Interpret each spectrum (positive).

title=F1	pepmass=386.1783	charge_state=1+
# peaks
(87.044, 48%) [C4H7O2+]
(89.060, 42%) [C4H9O2+]
(133.086, 41%) [C6H13O3+]
(215.107, 39%)
(287.128, 56%) [C17H19O4+ (loss of CH9NO4)]
(291.121, 44%) [C16H19O5+ (loss of C2H9NO3)]
(305.138, 76%) [C17H21O5+ (loss of CH7NO3)]
(333.133, 100%) [C18H21O6+ (loss of 2 H2O + NH3)]
(351.144, 92%) [C18H23O7+ (loss of H2O + NH3)]
(386.175, 48%)
$$$$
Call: Tentative composition C18H28NO8+. This scan alone may not settle the call. RT 285 s.

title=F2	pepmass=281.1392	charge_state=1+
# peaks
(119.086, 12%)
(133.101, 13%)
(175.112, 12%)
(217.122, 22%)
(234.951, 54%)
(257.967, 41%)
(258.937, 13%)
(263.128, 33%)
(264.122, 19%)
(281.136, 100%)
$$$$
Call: Neutral losses: H2O to 263.128, C6H10O5 to 119.086. By mass alone: 133.101 C10H13+, 119.086 C9H11+. No confident formula. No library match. RT 285 s.

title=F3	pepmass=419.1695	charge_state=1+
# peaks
(109.065, 12%) [C7H9O+]
(161.096, 10%) [C11H13O+]
(173.097, 8%) [C12H13O+]
(229.122, 8%) [C15H17O2+ (loss of C7H10O6)]
(355.155, 11%) [C21H23O5+ (loss of CH2O2 + H2O)]
(383.148, 9%) [C22H23O6+ (loss of 2 H2O)]
(401.162, 12%)
(402.158, 23%)
(403.177, 8%)
(419.172, 100%) [C22H27O8+ precursor]
$$$$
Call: The ion is C22H27O8+. RT 288 s.

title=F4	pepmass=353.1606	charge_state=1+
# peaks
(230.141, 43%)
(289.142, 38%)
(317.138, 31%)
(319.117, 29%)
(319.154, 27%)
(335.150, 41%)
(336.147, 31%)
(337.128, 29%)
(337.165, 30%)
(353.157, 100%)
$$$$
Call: Reads as calcium adduct ion (CaC15H30O5Na+). RT 289 s.

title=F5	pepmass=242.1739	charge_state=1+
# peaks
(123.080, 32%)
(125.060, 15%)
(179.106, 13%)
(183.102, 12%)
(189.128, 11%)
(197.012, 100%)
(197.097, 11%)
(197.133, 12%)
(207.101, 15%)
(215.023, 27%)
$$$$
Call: Tentative composition C13H24NO3+. This scan alone may not settle the call. Some main peaks are unassigned, so the spectrum may be mixed. RT 289 s.

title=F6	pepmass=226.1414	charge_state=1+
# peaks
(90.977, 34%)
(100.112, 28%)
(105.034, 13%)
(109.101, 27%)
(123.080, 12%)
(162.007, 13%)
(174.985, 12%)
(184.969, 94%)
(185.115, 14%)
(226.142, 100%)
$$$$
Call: By mass alone: 100.112 C6H14N+. No confident formula. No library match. RT 291 s.

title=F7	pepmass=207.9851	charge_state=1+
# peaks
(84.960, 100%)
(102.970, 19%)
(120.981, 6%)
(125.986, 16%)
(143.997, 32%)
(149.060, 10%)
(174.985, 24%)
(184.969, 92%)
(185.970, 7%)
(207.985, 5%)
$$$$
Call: Likely inorganic or metal-containing ion. RT 291 s.

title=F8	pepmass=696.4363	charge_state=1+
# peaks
(87.044, 17%) [C4H7O2+]
(89.060, 100%) [C4H9O2+]
(133.086, 70%) [C6H13O3+]
(177.112, 16%) [C8H17O4+]
$$$$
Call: Likely HO-PEG15-OH, OCCOCCOCCOCCOCCOCCOCCOCCOCCOCCOCCOCCOCCOCCOCCO (C30H62O16, [M+NH4]+). RT 292 s.
Chance of each structure for C30H62O16 [M+NH4]+: HO-PEG15-OH, OCCOCCOCCOCCOCCOCCOCCOCCOCCOCCOCCOCCOCCOCCOCCO: 0.89 | other: 0.11

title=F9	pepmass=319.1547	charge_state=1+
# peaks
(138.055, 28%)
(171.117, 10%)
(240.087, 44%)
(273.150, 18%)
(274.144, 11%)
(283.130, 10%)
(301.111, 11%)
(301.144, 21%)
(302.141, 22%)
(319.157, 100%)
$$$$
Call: Neutral losses: H2O to 301.144, CH2O2 to 273.150. By mass alone: 171.117 C13H15+. No confident formula. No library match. RT 293 s.

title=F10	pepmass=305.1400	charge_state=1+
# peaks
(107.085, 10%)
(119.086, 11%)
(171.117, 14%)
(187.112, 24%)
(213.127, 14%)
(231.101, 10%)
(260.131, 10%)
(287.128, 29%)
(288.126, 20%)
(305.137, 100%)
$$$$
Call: By mass alone: 171.117 C13H15+, 119.086 C9H11+, 107.085 C8H11+. No confident formula. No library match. RT 294 s.

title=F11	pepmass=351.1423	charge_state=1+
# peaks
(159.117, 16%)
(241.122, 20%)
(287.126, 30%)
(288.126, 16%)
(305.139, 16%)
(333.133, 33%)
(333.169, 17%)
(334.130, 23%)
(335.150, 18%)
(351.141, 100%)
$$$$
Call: Neutral losses: H2O to 333.133, CH2O2 + H2O to 287.126. By mass alone: 159.117 C12H15+. No confident formula. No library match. RT 295 s.

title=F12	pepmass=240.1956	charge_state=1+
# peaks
(86.060, 13%) [C4H8NO+ (loss of C10H18O)]
(87.044, 27%) [C4H7O2+ (loss of C10H19N)]
(98.060, 8%) [C5H8NO+ (loss of C9H18O)]
(104.071, 100%) [C4H10NO2+ (loss of C10H16)]
(116.071, 10%) [C5H10NO2+ (loss of C9H16)]
(170.117, 9%) [C9H16NO2+ (loss of C5H10)]
(172.133, 59%) [C9H18NO2+ (loss of C5H8)]
(199.996, 10%)
(223.133, 9%)
(240.196, 67%) [C14H26NO2+ precursor]
$$$$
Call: Likely formula C14H25NO2 ([M+H]+, ion C14H26NO2+). RT 295 s.

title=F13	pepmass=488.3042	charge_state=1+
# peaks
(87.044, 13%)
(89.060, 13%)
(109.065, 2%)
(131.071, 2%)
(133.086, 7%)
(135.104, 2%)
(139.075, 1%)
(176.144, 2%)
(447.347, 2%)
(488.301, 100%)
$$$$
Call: By mass alone: 133.086 C6H13O3+, 131.071 C6H11O3+, 109.065 C7H9O+, 89.060 C4H9O2+, 87.044 C4H7O2+. Commonly read as 133.086 (polyethylene glycol unit), 89.060 (polyethylene glycol unit), though other structures fit. Formula candidates: C21H46NO11+, score 0.17. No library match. RT 297 s.

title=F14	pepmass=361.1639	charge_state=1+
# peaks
(89.060, 38%) [C4H9O2+]
(133.086, 13%) [C6H13O3+]
(157.101, 8%) [C12H13+]
(269.117, 7%) [C17H17O3+ (loss of C3H8O3)]
(297.149, 8%) [C19H21O3+ (loss of CH2O2 + H2O)]
(315.158, 16%) [C19H23O4+ (loss of CH2O2)]
(343.158, 15%)
(344.118, 13%)
(344.155, 7%)
(361.164, 100%) [C20H25O6+ precursor]
$$$$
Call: Likely Triptolide, CC(C)C12OC1C1OC13C1(C)CCC4=C(COC4=O)C1CC1OC13C2O or a close isomer (C20H24O6, [M+H]+). RT 297 s.
Chance of each structure for C20H24O6 [M+H]+: Triptolide, CC(C)C12OC1C1OC13C1(C)CCC4=C(COC4=O)C1CC1OC13C2O: 0.38 | Sculponeatin A, C=C1C(=O)C23CC1CC(O)C2C12COC4OCC(C)(CCC1OC3=O)C42: 0.04 | other: 0.58

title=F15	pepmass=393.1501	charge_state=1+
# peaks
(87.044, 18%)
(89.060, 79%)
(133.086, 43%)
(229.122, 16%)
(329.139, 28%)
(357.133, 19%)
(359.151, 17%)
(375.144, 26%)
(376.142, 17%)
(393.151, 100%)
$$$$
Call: By mass alone: 89.060 C4H9O2+, 87.044 C4H7O2+. Commonly read as 89.060 (polyethylene glycol unit), though other structures fit. No confident formula. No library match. RT 298 s.

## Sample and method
Source given for the study: environmental samples
MS platform: Q Exactive
Preparation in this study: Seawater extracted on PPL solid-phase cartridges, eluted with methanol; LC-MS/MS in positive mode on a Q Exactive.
Material: seawater dissolved organic matter
Extract: PPL solid-phase extraction
Method: positive mode
Study: Marine DOM Hawaii K-Bay Survey
Keywords: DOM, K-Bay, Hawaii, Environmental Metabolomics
